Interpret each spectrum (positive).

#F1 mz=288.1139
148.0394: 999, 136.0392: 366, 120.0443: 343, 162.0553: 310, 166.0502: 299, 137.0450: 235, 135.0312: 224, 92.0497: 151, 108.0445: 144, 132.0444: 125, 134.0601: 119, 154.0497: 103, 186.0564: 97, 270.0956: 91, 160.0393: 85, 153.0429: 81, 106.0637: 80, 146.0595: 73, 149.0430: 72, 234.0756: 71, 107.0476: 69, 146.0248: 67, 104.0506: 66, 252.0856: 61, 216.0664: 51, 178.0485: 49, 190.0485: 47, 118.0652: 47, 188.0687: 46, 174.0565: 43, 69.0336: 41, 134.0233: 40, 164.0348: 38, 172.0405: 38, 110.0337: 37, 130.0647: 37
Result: Reads as calcium adduct ion (CaC11H22NO5+). Confidence 0.56. tR 0.3 min.

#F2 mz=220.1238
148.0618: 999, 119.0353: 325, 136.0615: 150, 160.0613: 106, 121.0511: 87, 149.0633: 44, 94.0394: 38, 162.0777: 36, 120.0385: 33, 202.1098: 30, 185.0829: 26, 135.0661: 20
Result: Likely formula C10H13N5O ([M+H]+, ion C10H14N5O+). Likely class: Imidazopyrimidines. Confidence 0.89. tR 0.3 min.
Peak assignments: 160.0613 C7H6N5+ | 148.0618 C6H6N5+ | 136.0615 C5H6N5+ | 121.0511 C5H5N4+ | 119.0353 C5H3N4+
Ranked candidates for C10H13N5O [M+H]+: 0.23 Zeatin, CC(=CCNc1nc[nH]c2ncnc1-2)CO | 0.77 something else

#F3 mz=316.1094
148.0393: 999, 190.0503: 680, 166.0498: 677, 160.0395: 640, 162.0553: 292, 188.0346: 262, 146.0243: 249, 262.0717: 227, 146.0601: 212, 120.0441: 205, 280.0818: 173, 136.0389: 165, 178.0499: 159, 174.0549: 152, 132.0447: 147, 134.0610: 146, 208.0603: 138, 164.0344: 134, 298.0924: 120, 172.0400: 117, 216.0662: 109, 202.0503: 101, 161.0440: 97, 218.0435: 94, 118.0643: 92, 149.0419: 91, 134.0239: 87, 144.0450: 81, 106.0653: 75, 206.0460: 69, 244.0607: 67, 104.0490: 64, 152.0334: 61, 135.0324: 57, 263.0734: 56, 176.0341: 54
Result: Reads as calcium adduct ion (CaC12H22NO6+). Confidence 0.64. tR 0.3 min.

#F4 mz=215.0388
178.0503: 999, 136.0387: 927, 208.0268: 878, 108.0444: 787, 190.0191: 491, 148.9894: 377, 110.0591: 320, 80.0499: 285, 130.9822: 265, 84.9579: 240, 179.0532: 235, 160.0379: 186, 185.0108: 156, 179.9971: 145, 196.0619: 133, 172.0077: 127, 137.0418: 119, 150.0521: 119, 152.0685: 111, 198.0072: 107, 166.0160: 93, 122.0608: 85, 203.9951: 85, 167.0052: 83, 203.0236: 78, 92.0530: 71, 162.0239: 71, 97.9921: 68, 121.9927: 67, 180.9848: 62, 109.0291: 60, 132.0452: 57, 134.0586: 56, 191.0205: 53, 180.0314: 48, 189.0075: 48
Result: Reads as calcium adduct ion (CaC8H14NOCl+). Confidence 0.61. tR 1.8 min.

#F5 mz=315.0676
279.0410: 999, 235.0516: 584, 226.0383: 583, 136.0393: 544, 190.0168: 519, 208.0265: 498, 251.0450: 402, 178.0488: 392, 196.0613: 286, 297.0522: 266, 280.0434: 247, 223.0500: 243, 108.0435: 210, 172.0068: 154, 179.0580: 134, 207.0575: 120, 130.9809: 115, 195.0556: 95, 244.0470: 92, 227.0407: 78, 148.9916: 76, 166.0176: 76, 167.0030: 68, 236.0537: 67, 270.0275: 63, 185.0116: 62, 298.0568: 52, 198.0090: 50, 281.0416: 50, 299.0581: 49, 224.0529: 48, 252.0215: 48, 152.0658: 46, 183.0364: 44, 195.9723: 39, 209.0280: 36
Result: Likely metal adduct ion. Confidence 0.58. tR 1.8 min.

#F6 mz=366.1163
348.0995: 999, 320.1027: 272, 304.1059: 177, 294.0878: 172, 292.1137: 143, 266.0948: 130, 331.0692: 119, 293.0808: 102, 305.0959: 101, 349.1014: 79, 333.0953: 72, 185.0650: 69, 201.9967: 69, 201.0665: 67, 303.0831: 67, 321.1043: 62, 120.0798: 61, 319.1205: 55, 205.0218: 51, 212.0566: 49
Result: Tentatively Amoxicillin, CC1(C)SC2C(NC(=O)C(N)c3ccc(O)cc3)C(=O)N2C1C(=O)O or a related isomer (C16H19N3O5S, [M+H]+). This scan alone may not settle the call. Confidence 0.69. tR 3.3 min.
Peak assignments: 348.0995 C16H18N3O4S+ | 331.0692 C16H15N2O4S+ | 320.1027 C15H18N3O3S+ | 305.0959 C15H17N2O3S+ | 293.0808 C15H17O4S+ | 292.1137 C15H18NO5+ | 266.0948 C12H16N3O2S+ | 205.0218 C9H5N2O4+ | 120.0798 C8H10N+
Ranked candidates for C16H19N3O5S [M+H]+: 0.29 Amoxicillin, CC1(C)SC2C(NC(=O)C(N)c3ccc(O)cc3)C(=O)N2C1C(=O)O | 0.04 amoxicillin diketopiperazine, CC1(C)SC(C2NC(=O)C(c3ccc(O)cc3)NC2=O)NC1C(=O)O | 0.04 CC1(C)SC2(N)C(C(=O)C(N)c3ccc(O)cc3)C(=O)N2C1C(=O)O | 0.63 something else

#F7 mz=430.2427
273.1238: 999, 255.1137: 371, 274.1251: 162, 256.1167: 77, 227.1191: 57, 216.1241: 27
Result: Ion formula C21H36NO8+; adduct and structure open. This scan alone may not settle the call. Some main peaks are unassigned, so the spectrum may be mixed. tR 3.4 min.

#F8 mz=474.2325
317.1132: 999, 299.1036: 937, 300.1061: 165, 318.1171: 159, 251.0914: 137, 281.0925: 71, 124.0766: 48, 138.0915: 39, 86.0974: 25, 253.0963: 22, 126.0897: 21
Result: Best ion formula, uncertain: C24H32N3O7+. Confidence 0.73. tR 3.4 min.
Peak assignments: 251.0914 C13H15O5+ | 124.0766 C7H10NO+

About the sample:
Sample origin: Homo sapiens
MS platform: maXis
Preparation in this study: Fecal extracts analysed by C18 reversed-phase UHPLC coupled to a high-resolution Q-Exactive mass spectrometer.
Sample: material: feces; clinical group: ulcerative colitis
Title: IBD Severity Part 2 Human Samples
Keywords: Human, IBD, Fecal, Serum
MassIVE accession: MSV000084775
